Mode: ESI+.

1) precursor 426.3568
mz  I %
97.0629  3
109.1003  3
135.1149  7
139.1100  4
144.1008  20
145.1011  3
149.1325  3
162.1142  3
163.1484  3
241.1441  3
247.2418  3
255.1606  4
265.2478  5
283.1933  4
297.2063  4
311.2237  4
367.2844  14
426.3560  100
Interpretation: Composition C25H48NO4+; not identified further. tR 389 s.

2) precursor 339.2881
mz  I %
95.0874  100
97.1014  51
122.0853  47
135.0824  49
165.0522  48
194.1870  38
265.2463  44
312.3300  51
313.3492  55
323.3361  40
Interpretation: Ion formula probably C21H39O3+. Another ion of the same compound would help confirm this. tR 441 s.

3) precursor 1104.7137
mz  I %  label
100.1120  4  C6H14N+
284.3297  4
300.2861  4
301.2884  4  C22H37+
374.2032  4
443.3924  4
495.2817  4
542.3758  5
622.0270  6
664.6251  11  C42H82NO4+
665.6316  7
666.6473  4
672.4151  4  C31H62NO14+
682.6354  100  C42H84NO5+
683.6375  47
684.6460  10  C42H87NO3P+
685.6486  4
942.6694  4  C48H97NO14P+
Interpretation: Tentatively MIPC-D (C24), CCCCCCCCCCCCCCCCCCCCCC(O)C(O)C(=O)NC(COP(=O)(O)OC1C(O)C(O)C(O)C(O)C1OC1OC(CO)C(O)C(O)C1O)C(O)C(O)CCCCCCCCCCCCCC or a related isomer (C54H106NO19P, [M+H]+). (p = 0.52). tR 415 s.
Possible structures for C54H106NO19P [M+H]+ (probability): 0.16 MIPC-D (C24), CCCCCCCCCCCCCCCCCCCCCC(O)C(O)C(=O)NC(COP(=O)(O)OC1C(O)C(O)C(O)C(O)C1OC1OC(CO)C(O)C(O)C1O)C(O)C(O)CCCCCCCCCCCCCC; 0.84 something else

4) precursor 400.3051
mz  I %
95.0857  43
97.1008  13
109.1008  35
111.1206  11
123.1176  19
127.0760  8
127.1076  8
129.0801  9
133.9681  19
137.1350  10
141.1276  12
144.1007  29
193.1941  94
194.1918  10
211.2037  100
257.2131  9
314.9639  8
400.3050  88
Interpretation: Ion formula probably C22H42NO5+. tR 278 s.

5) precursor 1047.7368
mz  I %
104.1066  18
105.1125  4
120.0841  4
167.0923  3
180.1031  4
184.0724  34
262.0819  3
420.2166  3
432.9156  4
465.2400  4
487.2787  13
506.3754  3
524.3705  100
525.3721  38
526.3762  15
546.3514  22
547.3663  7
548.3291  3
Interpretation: Composition C52H109N2O14P2+; not identified further. Much of the strong signal is not assigned to this ion. tR 394 s.

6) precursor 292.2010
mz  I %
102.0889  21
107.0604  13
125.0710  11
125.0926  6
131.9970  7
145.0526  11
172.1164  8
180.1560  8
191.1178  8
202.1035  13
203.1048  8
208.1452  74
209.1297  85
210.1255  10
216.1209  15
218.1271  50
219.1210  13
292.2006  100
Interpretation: Small ions: 107.0604 C6H7N2+. tR 221 s.

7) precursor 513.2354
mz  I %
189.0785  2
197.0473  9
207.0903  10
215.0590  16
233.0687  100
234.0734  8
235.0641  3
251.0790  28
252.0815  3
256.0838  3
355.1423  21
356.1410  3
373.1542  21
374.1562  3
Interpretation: Formula candidates: C29H34N2NaO5+, score 0.09. tR 200 s.

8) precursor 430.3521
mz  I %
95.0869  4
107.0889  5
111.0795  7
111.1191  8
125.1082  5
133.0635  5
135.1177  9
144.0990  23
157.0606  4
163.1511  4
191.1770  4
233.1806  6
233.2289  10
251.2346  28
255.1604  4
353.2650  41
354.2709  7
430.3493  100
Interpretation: Small ions: 157.0606 C6H9N2O3+, 135.1177 C10H15+, 125.1082 C7H13N2+. tR 304 s.

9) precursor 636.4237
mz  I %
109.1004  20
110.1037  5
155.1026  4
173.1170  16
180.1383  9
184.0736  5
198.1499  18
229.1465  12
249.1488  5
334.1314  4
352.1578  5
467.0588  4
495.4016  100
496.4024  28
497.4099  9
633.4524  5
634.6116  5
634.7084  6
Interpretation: Formula candidates: C39H58NO6+, score 0.32. tR 445 s.

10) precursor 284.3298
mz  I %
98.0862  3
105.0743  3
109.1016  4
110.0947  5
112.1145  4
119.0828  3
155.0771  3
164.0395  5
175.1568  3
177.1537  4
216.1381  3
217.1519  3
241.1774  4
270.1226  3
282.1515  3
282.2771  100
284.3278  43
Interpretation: Ion formula probably C19H42N+. Possibly formed in the source. Much of the strong signal is not assigned to this ion. tR 430 s.

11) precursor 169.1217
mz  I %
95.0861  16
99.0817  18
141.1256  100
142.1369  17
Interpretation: C10H17O2+; most likely C10H16O2 as [M+H]+. No structure assigned. tR 255 s.

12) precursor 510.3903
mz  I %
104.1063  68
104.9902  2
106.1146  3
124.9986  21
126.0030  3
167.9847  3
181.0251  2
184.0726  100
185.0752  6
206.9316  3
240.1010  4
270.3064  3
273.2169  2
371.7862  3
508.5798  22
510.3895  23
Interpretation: Composition C26H57NO6P+; not identified further. This scan alone may not settle the call. tR 404 s.

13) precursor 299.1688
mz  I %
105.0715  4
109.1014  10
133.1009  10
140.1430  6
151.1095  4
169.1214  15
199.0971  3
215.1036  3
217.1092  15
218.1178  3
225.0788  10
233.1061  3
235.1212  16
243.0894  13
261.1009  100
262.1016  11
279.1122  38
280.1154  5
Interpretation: Small ions: 133.1009 C10H13+, 109.1014 C8H13+. tR 270 s.

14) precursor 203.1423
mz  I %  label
105.0710  3
107.0490  100  C7H7O+ (loss of C7H12)
108.0503  5
119.0548  3
119.0893  3
120.0583  11
121.0623  4
122.0619  3
132.0537  2
133.0654  21  C9H9O+ (loss of C5H10)
135.0807  20  C9H11O+ (loss of C5H8)
136.0798  3
143.0598  2
148.0927  4
149.0929  4
161.0988  3
203.1432  3  precursor
Interpretation: C14H19O+; most likely C14H18O as [M+H]+. No structure assigned. (p = 0.76). tR 412 s.

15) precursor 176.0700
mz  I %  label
103.0534  13  C8H7+ (loss of C2H3NO2)
130.0647  100  C9H8N+ indolylmethyl (quinolinium)
131.0677  14
146.0569  2
Interpretation: [M+H]+ of C10H9NO2, probably Indole-3-acetic acid, O=C(O)Cc1c[nH]c2ccccc12. (p = 0.71). tR 195 s.
Possible structures for C10H9NO2 [M+H]+ (probability): 0.71 Indole-3-acetic acid, O=C(O)Cc1c[nH]c2ccccc12; 0.29 something else

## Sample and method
Organism: Trachymyrmex septentrionalis
Acquired on: maXis
Extract: dichloromethane-methanol 2:1
Method: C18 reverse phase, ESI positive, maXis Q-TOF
Material: ants
Dataset: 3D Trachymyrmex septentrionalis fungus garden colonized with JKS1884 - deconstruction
